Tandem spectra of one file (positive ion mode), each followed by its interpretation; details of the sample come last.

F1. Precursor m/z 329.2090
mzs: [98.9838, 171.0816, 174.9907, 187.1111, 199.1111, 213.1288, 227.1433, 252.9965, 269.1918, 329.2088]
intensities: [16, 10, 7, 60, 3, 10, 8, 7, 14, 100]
assignment: [null, "C12H11O+", null, "C13H15O+", "C14H15O+", "C15H17O+", "C16H19O+", null, "C19H25O+ (loss of C2H4O2)", "precursor"]
Annotation: Likely formula C21H28O3 ([M+H]+, ion C21H29O3+). Estimated probability 0.90. tR 1.4 min.
Possible structures for C21H28O3 [M+H]+ (probability): methyl 7-oxodehydroabietate, COC(=O)C1(C)CCCC2(C)c3ccc(C(C)C)cc3C(=O)CC12, p=46%; COC(=O)C1(C)CCCC2(C)c3cc(O)c(C(C)C)cc3C=CC12, p=11%; C=C(C)c1cc(O)cc2c1CCC1C(C)(C(=O)OC)CCCC21C, p=8%; not listed, p=35%

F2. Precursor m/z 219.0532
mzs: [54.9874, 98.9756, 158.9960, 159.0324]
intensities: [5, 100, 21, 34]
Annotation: Reads as metal adduct ion. Estimated probability 0.60. tR 1.3 min.

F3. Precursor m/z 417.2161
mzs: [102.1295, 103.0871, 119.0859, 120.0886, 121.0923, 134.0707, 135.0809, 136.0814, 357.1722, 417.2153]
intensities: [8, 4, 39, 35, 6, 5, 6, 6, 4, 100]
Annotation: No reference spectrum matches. No formula scored well. By mass alone: 119.0859 C9H11+, 103.0871 C4H11N2O+. tR 0.6 min.

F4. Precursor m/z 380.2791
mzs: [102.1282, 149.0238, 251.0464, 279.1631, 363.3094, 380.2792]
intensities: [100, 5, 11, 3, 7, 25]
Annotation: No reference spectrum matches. Candidate ion formulas, none certain: C22H38NO4+ (40% of fragment height). By mass alone: 102.1282 C6H16N+. tR 1.6 min.

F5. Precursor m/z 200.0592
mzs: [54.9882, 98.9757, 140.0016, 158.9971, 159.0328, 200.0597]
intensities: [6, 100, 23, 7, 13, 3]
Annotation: Likely calcium adduct ion: CaC7H14NO3+. Estimated probability 0.58. tR 1.0 min.

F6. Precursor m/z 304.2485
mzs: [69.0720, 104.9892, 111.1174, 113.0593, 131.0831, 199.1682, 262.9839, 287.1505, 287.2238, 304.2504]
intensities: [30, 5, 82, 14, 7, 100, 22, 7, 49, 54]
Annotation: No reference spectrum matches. Candidate ion formulas, none certain: C16H34NO4+ (50% of fragment height). If C16H34NO4+: main product ions: 287.2238 C16H31O4+, 199.1682 C12H23O2+, 113.0593 C6H9O2+, 111.1174 C8H15+. Precursor loses NH3 to 287.2238. tR 1.6 min.

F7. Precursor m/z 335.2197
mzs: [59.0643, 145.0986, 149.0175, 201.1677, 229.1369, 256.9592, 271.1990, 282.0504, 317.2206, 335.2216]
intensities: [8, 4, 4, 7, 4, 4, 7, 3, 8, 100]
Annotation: The ion is C18H32NaO4+. Another ion of the same compound would help confirm this. tR 0.5 min.

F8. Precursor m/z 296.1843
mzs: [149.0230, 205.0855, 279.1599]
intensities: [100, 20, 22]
assignment: ["C8H5O3+", null, "C16H23O4+ (loss of NH3)"]
Annotation: Likely Dibutyl phthalate, CCCCOC(=O)c1ccccc1C(=O)OCCCC or a close isomer (C16H22O4, [M+NH4]+). Estimated probability 0.90. tR 1.6 min.
Possible structures for C16H22O4 [M+NH4]+ (probability): Dibutyl phthalate, CCCCOC(=O)c1ccccc1C(=O)OCCCC, p=45%; Diisobutyl phthalate, CC(C)COC(=O)c1ccccc1C(=O)OCC(C)C, p=3%; not listed, p=52%

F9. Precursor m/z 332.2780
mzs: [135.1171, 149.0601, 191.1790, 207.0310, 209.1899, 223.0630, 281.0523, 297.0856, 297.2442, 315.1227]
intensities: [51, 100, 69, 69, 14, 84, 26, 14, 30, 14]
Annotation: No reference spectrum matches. No formula scored well. tR 0.9 min.

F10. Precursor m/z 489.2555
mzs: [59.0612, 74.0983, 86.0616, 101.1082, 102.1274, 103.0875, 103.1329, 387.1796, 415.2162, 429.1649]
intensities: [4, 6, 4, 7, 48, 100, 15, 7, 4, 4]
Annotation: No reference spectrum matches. No formula scored well. By mass alone: 103.0875 C4H11N2O+, 102.1274 C6H16N+, 101.1082 C5H13N2+. tR 0.6 min.

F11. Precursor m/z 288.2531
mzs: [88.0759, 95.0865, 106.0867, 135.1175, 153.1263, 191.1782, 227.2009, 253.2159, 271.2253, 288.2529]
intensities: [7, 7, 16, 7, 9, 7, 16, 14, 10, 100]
assignment: ["C4H10NO+", "C7H11+", "C4H12NO2+", "C10H15+", "C10H17O+", "C14H23+ (loss of C2H11NO3)", "C14H27O2+ (loss of C2H7NO)", "C16H29O2+ (loss of H2O + NH3)", "C16H31O3+ (loss of NH3)", "precursor"]
Annotation: Tentatively Lauryl diethanolamide, CCCCCCCCCCCC(=O)N(CCO)CCO or a related isomer (C16H33NO3, [M+H]+). Estimated probability 0.62. tR 0.9 min.
Possible structures for C16H33NO3 [M+H]+ (probability): Lauryl diethanolamide, CCCCCCCCCCCC(=O)N(CCO)CCO, p=62%; not listed, p=38%

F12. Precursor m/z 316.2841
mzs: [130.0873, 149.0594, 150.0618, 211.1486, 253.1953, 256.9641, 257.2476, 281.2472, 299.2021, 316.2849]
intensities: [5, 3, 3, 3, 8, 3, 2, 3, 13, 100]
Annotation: Best ion formula, uncertain: C18H38NO3+. tR 0.8 min.

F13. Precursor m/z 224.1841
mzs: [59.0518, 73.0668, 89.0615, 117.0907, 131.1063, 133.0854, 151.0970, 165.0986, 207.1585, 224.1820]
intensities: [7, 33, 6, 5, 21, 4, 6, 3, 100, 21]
assignment: [null, null, null, "C6H13O2+", "C7H15O2+ (loss of C3H11NO2)", null, "C6H15O4+ (loss of C4H11N)", null, "C10H23O4+ (loss of NH3)", null]
Annotation: Likely formula C10H22O4 ([M+NH4]+, ion C10H26NO4+). Estimated probability 0.76. tR 0.5 min.
Possible structures for C10H22O4 [M+NH4]+ (probability): 3-[3-(3-methoxypropoxy)propoxy]propan-1-ol, COCCCOCCCOCCCO, p=14%; COCC(C)OCC(C)OCC(C)O, p=10%; not listed, p=76%

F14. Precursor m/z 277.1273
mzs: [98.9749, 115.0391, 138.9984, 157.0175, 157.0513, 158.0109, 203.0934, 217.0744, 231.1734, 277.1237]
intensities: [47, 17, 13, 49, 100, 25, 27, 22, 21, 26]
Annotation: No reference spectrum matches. No formula scored well. By mass alone: 115.0391 C5H7O3+. tR 0.5 min.

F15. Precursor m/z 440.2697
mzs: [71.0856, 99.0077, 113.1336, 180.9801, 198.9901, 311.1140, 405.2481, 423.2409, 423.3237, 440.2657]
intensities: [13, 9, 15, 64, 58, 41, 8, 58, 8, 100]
assignment: ["C5H11+", "C4H3O3+", "C8H17+", "C4H5O6S+", "C4H7O7S+", "C12H23O7S+", null, "C20H39O7S+ (loss of NH3)", null, "precursor"]
Annotation: [M+NH4]+ of C20H38O7S, probably Docusate, CCCCC(CC)COC(=O)CC(C(=O)OCC(CC)CCCC)S(=O)(=O)O. Estimated probability 0.76. tR 0.8 min.
Possible structures for C20H38O7S [M+NH4]+ (probability): Docusate, CCCCC(CC)COC(=O)CC(C(=O)OCC(CC)CCCC)S(=O)(=O)O, p=76%; 1,4-dioctoxy-1,4-dioxobutane-2-sulfonic acid, CCCCCCCCOC(=O)CC(C(=O)OCCCCCCCC)S(=O)(=O)O, p=4%; not listed, p=20%

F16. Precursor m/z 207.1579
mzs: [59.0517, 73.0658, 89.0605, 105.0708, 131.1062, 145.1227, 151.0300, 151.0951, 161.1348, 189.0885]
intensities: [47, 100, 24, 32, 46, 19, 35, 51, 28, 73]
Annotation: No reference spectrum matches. No formula scored well. Precursor loses C4H8 to 151.0951. tR 0.5 min.

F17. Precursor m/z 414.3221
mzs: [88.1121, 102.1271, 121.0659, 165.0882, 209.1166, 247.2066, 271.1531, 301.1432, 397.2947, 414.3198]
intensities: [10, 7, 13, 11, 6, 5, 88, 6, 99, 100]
assignment: [null, null, "C8H9O+", null, "C12H17O3+", null, "C14H23O5+", null, "C23H41O5+ (loss of NH3)", "precursor"]
Annotation: Likely formula C23H40O5 ([M+NH4]+, ion C23H44NO5+). This scan alone may not settle the call. Estimated probability 0.91. tR 1.6 min.
Possible structures for C23H40O5 [M+NH4]+ (probability): CCCCCCC(C)(C)c1ccc(OCCOCCOCCOCCO)cc1, p=37%; nonoxynol 4, CCCCCCCCCc1ccc(OCCOCCOCCOCCO)cc1, p=9%; not listed, p=54%

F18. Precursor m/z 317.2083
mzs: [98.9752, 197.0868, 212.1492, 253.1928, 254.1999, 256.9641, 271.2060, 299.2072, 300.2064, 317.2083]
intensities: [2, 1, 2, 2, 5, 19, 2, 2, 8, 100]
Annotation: The ion is C18H30NaO3+. Another ion of the same compound would help confirm this. tR 0.8 min.

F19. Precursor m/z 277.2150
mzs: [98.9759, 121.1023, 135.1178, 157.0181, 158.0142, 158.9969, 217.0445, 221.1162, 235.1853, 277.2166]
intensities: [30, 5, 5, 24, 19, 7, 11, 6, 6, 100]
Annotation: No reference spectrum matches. No formula scored well. By mass alone: 135.1178 C10H15+, 121.1023 C9H13+. tR 0.7 min.

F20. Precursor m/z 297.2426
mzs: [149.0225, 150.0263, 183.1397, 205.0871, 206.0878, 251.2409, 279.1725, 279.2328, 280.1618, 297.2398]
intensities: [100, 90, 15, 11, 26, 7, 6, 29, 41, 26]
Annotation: Best ion formula, uncertain: C18H33O3+. Another ion of the same compound would help confirm this. tR 0.9 min.

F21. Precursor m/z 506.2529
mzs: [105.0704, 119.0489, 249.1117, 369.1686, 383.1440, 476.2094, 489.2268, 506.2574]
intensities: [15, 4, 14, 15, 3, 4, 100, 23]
assignment: ["C8H9+", null, "C14H17O4+", "C22H25O5+", null, null, "C30H33O6+ (loss of NH3)", "precursor"]
Annotation: Best ion formula, uncertain: C30H36NO6+. Estimated probability 0.57. tR 1.5 min.

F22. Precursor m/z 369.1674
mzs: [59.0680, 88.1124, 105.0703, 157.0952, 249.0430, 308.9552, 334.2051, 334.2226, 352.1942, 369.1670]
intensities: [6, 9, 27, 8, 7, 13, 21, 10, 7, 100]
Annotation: Best ion formula, uncertain: C22H25O5+. Another ion of the same compound would help confirm this. tR 0.5 min.

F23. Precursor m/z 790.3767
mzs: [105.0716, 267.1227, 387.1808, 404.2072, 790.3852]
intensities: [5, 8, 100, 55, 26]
assignment: [null, "C14H19O5+", "C22H27O6+", "C22H30NO6+", "precursor"]
Annotation: Best ion formula, uncertain: C44H56NO12+. Another ion of the same compound would help confirm this. Estimated probability 0.67. tR 0.5 min.

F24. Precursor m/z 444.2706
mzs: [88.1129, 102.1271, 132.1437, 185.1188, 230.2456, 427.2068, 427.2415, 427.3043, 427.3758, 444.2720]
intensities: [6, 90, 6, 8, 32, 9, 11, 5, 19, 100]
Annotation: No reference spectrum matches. Candidate ion formulas, none certain: C21H38N3O7+ (51% of fragment height). If C21H38N3O7+: assigned ions: 427.2415 C21H35N2O7+, 230.2456 C14H32NO+, 185.1188 C10H17O3+, 102.1271 C6H16N+, 88.1129 C5H14N+. Precursor loses NH3 to 427.2415. tR 1.0 min.

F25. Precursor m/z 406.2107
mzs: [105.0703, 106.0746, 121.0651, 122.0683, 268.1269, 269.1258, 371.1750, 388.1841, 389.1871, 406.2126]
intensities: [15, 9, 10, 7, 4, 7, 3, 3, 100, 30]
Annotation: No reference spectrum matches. Candidate ion formulas, none certain: C24H28N3O3+ (79% of fragment height). If right, neutral C24H27N3O3, [M+H]+. If C24H28N3O3+: fragment formulas: 389.1871 C24H25N2O3+, 269.1258 C16H17N2O2+, 121.0651 C8H9O+, 105.0703 C8H9+. tR 0.5 min.

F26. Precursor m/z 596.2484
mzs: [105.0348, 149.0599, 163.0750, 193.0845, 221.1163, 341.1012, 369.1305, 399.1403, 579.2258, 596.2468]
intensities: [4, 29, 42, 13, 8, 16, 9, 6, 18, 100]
assignment: ["C7H5O+", "C9H9O2+", "C10H11O2+", "C11H13O3+", "C13H17O3+", "C19H17O6+", "C21H21O6+", "C22H23O7+", "C32H35O10+ (loss of NH3)", "precursor"]
Annotation: Likely formula C32H34O10 ([M+NH4]+, ion C32H38NO10+). Estimated probability 0.85. tR 0.9 min.

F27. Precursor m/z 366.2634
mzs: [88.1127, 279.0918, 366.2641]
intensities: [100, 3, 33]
assignment: ["C5H14N+", null, "precursor"]
Annotation: Best ion formula, uncertain: C21H36NO4+. Estimated probability 0.85. tR 0.9 min.

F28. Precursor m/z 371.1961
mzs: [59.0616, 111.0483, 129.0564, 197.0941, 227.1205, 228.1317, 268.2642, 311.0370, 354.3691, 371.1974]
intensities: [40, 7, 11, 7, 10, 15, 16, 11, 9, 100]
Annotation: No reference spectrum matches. No formula scored well. By mass alone: 59.0616 C2H7N2+. tR 1.7 min.

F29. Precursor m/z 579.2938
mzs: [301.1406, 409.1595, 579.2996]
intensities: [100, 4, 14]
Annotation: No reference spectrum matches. Candidate ion formulas, none certain: C27H48O11P+ (89% of fragment height). tR 0.5 min.

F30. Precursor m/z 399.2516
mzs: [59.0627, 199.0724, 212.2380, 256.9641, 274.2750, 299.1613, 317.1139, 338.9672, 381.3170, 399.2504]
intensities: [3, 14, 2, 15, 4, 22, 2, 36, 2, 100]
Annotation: Best ion formula, uncertain: C18H40O7P+. tR 1.2 min.

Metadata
Method: QTOF positive mode
Run type: standard
Material: lipid standards
Title: Metabolomics Workbench ST000683 - GNPS - Untargeted Lipidomics for hepatic lipid profile wild type versus knockout
